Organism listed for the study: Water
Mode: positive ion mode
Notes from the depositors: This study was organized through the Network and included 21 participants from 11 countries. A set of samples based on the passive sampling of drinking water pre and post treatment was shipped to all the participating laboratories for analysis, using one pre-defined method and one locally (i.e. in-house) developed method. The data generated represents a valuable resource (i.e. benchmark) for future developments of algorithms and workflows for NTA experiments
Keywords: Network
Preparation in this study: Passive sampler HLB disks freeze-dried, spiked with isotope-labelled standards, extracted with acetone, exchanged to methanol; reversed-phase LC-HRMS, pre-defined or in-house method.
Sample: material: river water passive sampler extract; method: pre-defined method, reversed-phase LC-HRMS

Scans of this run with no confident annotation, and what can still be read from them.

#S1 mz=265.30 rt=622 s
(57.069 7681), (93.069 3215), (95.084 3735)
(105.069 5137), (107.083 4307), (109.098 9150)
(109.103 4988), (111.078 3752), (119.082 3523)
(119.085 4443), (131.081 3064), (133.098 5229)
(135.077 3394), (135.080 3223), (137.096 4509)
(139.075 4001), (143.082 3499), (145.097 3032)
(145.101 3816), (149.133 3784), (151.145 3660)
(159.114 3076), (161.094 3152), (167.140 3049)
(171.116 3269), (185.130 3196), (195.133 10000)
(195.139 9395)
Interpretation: No formula scored well. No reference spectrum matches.

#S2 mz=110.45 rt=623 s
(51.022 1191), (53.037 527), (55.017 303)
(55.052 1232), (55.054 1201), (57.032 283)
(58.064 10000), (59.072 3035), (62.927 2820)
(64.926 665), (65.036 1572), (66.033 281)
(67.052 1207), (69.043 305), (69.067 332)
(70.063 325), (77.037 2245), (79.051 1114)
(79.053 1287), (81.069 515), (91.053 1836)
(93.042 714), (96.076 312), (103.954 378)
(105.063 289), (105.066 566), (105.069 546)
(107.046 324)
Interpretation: No formula scored well. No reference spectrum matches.

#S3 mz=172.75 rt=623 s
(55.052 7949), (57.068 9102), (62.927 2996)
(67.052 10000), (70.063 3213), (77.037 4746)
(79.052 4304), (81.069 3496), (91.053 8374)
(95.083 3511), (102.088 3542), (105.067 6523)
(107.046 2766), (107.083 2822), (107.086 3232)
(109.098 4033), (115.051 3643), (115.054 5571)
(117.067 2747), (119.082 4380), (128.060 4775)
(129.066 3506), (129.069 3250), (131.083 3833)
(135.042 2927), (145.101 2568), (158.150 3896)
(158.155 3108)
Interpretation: No formula scored well. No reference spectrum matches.

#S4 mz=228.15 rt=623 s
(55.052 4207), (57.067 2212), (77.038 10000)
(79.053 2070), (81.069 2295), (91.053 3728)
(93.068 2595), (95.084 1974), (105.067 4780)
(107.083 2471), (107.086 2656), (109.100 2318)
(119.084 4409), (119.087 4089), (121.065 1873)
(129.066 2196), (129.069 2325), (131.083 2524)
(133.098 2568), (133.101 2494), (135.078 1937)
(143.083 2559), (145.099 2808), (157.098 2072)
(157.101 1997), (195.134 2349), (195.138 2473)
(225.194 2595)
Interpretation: Fragments with one fitting formula: 157.101 C12H13+, 133.101 C10H13+, 107.086 C8H11+, 77.038 C6H5+. No formula scored well. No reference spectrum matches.

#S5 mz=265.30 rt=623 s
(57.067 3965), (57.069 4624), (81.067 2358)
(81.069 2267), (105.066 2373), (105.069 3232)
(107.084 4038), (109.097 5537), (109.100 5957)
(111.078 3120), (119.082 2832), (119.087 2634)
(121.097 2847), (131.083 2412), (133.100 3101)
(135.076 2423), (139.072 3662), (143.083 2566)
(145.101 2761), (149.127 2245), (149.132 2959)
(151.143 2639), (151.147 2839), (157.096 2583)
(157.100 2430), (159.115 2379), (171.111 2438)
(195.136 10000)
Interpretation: No formula scored well. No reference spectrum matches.

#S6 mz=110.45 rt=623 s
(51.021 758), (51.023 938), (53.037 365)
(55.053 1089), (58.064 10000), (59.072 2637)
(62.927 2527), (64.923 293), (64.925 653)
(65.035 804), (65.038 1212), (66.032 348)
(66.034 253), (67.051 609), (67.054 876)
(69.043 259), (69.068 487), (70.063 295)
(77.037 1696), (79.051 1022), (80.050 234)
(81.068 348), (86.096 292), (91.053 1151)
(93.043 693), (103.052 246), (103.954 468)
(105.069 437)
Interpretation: No formula scored well. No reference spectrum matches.

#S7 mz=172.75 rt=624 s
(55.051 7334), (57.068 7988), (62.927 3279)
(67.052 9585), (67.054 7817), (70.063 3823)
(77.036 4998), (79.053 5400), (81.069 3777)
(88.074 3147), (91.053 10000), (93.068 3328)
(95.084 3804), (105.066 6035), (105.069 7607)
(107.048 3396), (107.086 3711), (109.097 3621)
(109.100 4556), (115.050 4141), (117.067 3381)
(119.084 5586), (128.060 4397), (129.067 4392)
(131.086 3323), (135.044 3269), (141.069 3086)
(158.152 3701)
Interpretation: No formula scored well. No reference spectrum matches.

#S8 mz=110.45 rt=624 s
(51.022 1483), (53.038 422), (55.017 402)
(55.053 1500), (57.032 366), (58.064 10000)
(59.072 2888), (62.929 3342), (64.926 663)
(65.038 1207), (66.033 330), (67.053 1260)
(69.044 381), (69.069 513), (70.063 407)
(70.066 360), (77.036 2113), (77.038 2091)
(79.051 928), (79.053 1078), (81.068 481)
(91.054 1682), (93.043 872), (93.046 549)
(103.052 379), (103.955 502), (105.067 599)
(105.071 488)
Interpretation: No formula scored well. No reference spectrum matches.

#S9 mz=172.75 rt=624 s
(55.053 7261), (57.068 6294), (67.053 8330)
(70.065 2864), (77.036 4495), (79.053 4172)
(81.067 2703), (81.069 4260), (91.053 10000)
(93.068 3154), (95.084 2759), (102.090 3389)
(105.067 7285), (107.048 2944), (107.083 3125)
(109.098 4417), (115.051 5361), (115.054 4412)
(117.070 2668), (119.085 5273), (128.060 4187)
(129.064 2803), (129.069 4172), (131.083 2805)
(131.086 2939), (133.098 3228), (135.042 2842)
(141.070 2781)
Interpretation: No formula scored well. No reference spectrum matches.

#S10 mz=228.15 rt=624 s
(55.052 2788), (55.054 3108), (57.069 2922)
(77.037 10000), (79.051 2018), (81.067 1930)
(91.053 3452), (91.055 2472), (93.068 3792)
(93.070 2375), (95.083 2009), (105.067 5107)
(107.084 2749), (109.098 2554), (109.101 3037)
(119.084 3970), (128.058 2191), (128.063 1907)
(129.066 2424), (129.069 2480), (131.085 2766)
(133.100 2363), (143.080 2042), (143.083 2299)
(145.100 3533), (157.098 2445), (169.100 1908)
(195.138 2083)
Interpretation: Fragments with one fitting formula: 109.101 C8H13+, 93.070 C7H9+, 55.054 C4H7+. No formula scored well. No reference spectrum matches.

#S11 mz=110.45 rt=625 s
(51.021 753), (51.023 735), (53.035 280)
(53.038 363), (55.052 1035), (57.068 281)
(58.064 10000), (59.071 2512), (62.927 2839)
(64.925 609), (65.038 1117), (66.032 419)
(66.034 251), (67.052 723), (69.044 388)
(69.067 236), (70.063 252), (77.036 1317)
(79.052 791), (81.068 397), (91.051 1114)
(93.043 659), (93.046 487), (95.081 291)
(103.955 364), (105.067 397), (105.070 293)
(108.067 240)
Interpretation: No formula scored well. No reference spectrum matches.

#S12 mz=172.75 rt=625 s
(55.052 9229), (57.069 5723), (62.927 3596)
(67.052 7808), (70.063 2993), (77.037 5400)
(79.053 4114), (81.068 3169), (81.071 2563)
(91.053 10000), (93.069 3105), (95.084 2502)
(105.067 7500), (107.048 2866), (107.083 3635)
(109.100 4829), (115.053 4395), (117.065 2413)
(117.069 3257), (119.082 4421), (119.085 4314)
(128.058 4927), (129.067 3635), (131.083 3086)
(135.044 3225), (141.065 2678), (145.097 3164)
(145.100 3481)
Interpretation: No formula scored well. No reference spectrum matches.

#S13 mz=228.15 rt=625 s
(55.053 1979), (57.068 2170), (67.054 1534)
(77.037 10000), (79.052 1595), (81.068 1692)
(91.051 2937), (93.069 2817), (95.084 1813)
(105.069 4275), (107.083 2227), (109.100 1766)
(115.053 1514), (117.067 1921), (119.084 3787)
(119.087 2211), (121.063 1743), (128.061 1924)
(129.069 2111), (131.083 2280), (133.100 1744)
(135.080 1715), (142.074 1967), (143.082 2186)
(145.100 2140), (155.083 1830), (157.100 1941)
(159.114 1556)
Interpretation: Fragments with one fitting formula: 67.054 C5H7+. No formula scored well. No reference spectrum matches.

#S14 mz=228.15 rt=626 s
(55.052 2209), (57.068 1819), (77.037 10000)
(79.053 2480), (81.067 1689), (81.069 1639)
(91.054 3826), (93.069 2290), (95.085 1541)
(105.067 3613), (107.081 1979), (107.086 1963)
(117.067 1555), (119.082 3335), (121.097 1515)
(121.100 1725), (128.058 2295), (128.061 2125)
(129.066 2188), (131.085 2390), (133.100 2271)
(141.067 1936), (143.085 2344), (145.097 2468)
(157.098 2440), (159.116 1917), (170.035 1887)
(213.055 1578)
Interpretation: Fragments with one fitting formula: 121.097 C4H13N2O2+, 107.086 C8H11+, 107.081 C3H11N2O2+, 95.085 C7H11+, 91.054 C7H7+. Commonly read as 91.054 (benzyl or tropylium), though other structures fit. No formula scored well. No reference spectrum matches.

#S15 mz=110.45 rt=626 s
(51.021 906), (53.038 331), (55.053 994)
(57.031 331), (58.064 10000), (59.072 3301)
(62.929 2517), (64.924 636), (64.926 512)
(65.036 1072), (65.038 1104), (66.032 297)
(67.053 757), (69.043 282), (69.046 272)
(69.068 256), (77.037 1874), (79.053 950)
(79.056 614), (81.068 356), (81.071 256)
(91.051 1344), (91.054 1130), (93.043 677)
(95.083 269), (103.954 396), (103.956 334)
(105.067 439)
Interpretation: No formula scored well. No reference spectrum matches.

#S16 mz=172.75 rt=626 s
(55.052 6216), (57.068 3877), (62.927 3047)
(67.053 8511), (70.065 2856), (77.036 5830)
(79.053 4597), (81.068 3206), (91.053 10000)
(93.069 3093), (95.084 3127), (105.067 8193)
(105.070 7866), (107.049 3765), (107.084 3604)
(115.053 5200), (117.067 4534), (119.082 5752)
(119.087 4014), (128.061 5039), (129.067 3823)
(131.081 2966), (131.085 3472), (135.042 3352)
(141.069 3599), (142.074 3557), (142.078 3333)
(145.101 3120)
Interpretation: No formula scored well. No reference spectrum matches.

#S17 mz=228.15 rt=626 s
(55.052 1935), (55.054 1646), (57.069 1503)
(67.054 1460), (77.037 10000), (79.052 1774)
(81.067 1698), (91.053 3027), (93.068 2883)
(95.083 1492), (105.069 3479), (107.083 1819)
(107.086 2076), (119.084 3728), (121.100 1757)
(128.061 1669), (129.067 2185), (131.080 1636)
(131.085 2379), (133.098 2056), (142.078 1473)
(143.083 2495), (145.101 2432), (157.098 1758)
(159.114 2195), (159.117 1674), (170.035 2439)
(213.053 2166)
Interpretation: Fragments with one fitting formula: 159.117 C12H15+, 107.086 C8H11+, 67.054 C5H7+, 55.054 C4H7+. No formula scored well. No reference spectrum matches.

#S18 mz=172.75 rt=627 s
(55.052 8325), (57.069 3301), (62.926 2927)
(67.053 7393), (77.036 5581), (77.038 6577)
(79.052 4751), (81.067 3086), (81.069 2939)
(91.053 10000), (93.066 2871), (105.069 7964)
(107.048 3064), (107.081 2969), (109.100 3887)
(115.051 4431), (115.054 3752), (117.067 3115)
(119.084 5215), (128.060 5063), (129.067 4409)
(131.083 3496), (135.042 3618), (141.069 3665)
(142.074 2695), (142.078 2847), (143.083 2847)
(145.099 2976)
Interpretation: No formula scored well. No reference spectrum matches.

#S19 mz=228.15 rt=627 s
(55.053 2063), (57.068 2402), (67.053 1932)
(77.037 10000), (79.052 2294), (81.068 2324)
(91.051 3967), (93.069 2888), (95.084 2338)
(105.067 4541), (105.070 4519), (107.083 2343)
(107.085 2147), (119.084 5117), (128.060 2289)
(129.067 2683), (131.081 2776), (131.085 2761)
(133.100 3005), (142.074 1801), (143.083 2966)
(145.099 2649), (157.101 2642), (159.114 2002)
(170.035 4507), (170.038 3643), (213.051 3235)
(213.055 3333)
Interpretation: Fragments with one fitting formula: 157.101 C12H13+, 107.085 C8H11+, 105.070 C8H9+. No formula scored well. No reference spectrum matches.
